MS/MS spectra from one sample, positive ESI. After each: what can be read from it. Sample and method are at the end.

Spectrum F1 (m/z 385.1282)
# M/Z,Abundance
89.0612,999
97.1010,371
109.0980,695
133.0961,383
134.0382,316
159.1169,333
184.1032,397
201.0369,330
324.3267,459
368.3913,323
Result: Low-mass fragments fit 159.1169 C12H15+, 133.0961 C5H13N2O2+, 97.1010 C7H13+. No confident formula. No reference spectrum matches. RT = 17.4 min

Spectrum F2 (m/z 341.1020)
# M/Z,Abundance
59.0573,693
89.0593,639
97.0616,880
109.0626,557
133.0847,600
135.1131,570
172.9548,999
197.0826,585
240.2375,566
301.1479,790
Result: Low-mass fragments fit 89.0593 C4H9O2+. No confident formula. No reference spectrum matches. RT = 17.9 min

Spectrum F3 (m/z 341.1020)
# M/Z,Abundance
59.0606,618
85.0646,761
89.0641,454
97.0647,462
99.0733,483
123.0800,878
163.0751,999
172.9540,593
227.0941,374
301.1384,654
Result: Tentative composition C19H17O6+. Much of the strong signal is not assigned to this ion. RT = 17.2 min

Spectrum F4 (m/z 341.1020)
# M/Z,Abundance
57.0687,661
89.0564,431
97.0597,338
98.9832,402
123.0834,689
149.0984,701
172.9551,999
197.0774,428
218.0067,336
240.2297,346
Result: No confident formula. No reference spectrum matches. RT = 18.4 min

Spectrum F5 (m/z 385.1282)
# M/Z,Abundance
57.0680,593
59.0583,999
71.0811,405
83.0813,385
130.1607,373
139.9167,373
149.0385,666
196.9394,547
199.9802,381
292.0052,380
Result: No confident formula. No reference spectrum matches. RT = 18.2 min

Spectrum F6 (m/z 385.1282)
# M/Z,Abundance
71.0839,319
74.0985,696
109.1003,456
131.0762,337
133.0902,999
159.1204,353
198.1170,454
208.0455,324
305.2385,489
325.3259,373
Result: Low-mass fragments fit 109.1003 C8H13+. No confident formula. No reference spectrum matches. RT = 17.9 min

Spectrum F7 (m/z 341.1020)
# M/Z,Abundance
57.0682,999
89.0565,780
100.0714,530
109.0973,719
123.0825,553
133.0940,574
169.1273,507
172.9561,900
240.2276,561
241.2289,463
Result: No confident formula. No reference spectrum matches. RT = 18.7 min

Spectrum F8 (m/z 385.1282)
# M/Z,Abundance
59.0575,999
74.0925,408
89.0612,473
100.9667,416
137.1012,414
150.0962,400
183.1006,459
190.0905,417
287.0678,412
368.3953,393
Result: No confident formula. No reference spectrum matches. RT = 17.5 min

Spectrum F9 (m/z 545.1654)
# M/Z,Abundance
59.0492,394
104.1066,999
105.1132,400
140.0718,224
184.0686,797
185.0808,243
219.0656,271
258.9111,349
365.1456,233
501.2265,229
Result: Low-mass fragments fit 105.1132 C3H13N4+, 104.1066 C5H14NO+, 59.0492 C3H7O+. No confident formula. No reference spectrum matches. RT = 17.3 min

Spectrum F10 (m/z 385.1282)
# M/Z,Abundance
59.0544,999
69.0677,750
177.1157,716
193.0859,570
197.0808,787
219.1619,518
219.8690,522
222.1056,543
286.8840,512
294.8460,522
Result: Tentative composition C21H21O7+. Much of the strong signal is not assigned to this ion. RT = 17.8 min

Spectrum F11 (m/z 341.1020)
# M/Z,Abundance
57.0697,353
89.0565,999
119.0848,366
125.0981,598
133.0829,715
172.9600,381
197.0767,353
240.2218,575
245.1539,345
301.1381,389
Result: Low-mass fragments fit 119.0848 C9H11+, 57.0697 C4H9+. No confident formula. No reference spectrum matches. RT = 18.2 min

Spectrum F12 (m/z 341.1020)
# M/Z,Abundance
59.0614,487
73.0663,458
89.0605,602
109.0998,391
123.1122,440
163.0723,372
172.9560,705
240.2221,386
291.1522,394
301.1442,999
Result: Low-mass fragments fit 89.0605 C4H9O2+. No confident formula. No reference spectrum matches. RT = 17.4 min

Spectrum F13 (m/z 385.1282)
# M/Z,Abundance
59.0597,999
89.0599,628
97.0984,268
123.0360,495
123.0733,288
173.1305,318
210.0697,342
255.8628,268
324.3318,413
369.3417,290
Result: Low-mass fragments fit 89.0599 C4H9O2+, 59.0597 C2H7N2+. No confident formula. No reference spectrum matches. RT = 18.5 min

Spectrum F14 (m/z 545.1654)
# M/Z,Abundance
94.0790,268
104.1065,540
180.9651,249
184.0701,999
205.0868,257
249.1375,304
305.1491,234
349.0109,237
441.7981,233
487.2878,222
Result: Low-mass fragments fit 104.1065 C5H14NO+. No confident formula. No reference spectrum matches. RT = 17.1 min

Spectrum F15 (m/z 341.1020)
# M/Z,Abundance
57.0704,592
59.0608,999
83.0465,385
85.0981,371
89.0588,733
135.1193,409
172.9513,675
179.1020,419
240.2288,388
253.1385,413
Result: Low-mass fragments fit 89.0588 C4H9O2+, 59.0608 C2H7N2+, 57.0704 C4H9+. No confident formula. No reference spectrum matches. RT = 17.9 min

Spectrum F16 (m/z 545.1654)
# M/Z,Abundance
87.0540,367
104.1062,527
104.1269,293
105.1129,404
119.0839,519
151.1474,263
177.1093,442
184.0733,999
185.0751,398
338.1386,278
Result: Low-mass fragments fit 151.1474 C11H19+, 105.1129 C3H13N4+, 104.1062 C5H14NO+. No confident formula. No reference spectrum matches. RT = 18.7 min

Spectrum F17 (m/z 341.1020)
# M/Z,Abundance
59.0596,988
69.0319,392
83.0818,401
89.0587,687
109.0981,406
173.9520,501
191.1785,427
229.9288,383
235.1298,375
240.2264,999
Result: Low-mass fragments fit 89.0587 C4H9O2+, 59.0596 C2H7N2+. No confident formula. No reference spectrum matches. RT = 18.1 min

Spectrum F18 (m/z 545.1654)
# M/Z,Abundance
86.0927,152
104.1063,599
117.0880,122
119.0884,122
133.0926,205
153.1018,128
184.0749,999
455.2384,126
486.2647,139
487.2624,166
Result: Low-mass fragments fit 104.1063 C5H14NO+. No confident formula. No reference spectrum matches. RT = 17.8 min

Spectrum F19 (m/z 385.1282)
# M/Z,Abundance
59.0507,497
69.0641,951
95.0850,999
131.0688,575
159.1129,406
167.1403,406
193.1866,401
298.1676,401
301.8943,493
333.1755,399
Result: Tentative composition C21H21O7+. Much of the strong signal is not assigned to this ion. RT = 17.2 min

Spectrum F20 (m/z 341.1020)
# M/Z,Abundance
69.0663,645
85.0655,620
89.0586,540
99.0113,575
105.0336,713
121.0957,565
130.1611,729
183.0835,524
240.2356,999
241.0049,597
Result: Tentative composition C19H17O6+. Much of the strong signal is not assigned to this ion. RT = 18.0 min

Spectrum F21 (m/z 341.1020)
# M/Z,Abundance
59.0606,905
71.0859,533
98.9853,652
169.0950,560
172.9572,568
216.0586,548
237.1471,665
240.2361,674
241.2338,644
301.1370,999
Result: Low-mass fragments fit 71.0859 C5H11+, 59.0606 C2H7N2+. No confident formula. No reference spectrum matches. RT = 17.8 min

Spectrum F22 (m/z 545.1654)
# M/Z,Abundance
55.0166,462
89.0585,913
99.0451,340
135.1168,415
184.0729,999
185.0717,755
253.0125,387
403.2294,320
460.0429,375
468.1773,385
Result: Low-mass fragments fit 135.1168 C10H15+, 89.0585 C4H9O2+. No confident formula. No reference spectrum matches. RT = 17.4 min

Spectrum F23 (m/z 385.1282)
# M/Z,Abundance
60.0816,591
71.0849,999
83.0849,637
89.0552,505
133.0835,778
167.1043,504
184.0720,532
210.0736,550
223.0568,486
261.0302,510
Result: Low-mass fragments fit 83.0849 C6H11+, 71.0849 C5H11+, 60.0816 C3H10N+. No confident formula. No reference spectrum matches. RT = 17.4 min

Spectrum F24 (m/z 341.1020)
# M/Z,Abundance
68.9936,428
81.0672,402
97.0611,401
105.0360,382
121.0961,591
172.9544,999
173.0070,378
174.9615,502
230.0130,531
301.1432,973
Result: Low-mass fragments fit 121.0961 C4H13N2O2+. No confident formula. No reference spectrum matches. RT = 17.3 min

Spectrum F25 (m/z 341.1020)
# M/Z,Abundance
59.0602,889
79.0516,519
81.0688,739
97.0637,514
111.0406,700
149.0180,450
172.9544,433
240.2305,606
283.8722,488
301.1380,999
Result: Low-mass fragments fit 81.0688 C6H9+, 59.0602 C2H7N2+. No confident formula. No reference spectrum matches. RT = 17.6 min

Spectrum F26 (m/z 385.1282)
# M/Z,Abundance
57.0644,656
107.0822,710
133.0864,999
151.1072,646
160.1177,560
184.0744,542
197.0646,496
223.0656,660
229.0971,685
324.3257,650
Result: Low-mass fragments fit 151.1072 C5H15N2O3+, 133.0864 C6H13O3+. No confident formula. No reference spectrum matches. RT = 17.1 min

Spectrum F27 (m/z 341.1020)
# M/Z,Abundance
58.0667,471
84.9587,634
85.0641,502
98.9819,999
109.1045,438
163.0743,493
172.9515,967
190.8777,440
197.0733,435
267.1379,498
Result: Tentative composition C19H17O6+. The call may need more than this one scan. Much of the strong signal is not assigned to this ion. RT = 17.1 min

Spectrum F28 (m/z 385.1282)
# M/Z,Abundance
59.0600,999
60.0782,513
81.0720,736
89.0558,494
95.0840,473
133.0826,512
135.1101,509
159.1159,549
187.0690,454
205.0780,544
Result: Low-mass fragments fit 159.1159 C12H15+, 59.0600 C2H7N2+. No confident formula. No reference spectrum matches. RT = 18.0 min

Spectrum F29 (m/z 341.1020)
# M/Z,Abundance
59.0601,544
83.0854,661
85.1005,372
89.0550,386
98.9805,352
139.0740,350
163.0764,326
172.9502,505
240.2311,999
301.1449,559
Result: Low-mass fragments fit 85.1005 C6H13+, 83.0854 C6H11+, 59.0601 C2H7N2+. No confident formula. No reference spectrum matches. RT = 17.2 min

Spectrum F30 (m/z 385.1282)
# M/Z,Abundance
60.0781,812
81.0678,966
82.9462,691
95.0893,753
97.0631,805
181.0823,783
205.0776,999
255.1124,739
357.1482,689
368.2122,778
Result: Tentative composition C21H21O7+. This scan alone may not settle the call. Much of the strong signal is not assigned to this ion. RT = 17.3 min

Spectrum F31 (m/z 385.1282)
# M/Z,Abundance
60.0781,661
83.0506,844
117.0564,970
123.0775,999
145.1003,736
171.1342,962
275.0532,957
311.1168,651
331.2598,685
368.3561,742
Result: Tentative composition C21H21O7+. Much of the strong signal is not assigned to this ion. RT = 17.7 min

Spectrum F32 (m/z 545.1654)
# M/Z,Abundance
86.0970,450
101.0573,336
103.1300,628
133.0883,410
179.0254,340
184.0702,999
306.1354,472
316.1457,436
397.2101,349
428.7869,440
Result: Low-mass fragments fit 86.0970 C5H12N+. No confident formula. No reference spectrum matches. RT = 18.4 min

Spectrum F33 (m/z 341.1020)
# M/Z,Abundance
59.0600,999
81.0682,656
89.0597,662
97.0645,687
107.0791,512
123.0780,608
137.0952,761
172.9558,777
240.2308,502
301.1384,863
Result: Low-mass fragments fit 89.0597 C4H9O2+, 59.0600 C2H7N2+. No confident formula. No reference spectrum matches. RT = 17.5 min

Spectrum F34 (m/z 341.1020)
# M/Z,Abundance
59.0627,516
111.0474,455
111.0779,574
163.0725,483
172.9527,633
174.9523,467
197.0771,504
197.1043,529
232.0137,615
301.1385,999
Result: No confident formula. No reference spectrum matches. RT = 17.5 min

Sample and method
Organism or sample type: Homo sapiens
Mass spectrometer: 6520 Quadrupole Time-of-Flight LC/MS
Study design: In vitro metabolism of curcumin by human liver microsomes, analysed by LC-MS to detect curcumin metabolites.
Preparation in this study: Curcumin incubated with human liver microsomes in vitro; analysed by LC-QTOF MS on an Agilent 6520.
This injection: setting: in vitro incubation; material: human liver microsomes; treatment: curcumin
Data set: curcumin metabolite by human liver microsomes in vitro
Repository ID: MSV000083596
